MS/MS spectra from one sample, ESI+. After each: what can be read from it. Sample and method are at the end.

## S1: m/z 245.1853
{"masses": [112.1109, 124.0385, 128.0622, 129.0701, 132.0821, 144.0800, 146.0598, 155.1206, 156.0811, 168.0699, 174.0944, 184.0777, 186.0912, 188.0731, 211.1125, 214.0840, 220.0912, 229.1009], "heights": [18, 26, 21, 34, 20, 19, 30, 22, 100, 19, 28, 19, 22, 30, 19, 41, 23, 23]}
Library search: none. No formula scored well. Low-mass fragments fit 112.1109 C7H14N+. RT = 1.6 min

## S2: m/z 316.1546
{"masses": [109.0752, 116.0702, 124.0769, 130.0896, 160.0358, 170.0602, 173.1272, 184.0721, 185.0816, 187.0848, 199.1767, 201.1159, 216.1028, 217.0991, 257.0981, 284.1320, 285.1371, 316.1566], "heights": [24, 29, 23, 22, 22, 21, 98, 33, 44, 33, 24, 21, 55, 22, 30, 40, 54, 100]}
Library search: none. No formula scored well. Low-mass fragments fit 116.0702 C5H10NO2+, 109.0752 C6H9N2+. RT = 1.6 min

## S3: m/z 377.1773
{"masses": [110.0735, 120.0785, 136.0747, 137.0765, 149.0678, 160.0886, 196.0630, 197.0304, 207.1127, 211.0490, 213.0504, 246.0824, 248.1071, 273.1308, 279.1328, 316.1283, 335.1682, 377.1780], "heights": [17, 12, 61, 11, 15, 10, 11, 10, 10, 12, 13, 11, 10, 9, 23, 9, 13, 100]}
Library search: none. No formula scored well. Neutral losses: C2H2O to 335.1682. RT = 1.6 min

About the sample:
The study covers: Homo sapiens, Rattus norvegicus
MS platform: maXis
Preparation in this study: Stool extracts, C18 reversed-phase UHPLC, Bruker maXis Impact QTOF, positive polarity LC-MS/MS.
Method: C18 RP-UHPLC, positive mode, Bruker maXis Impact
Material: stool
Dataset: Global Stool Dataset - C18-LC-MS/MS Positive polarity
Keywords: Stool
Accession: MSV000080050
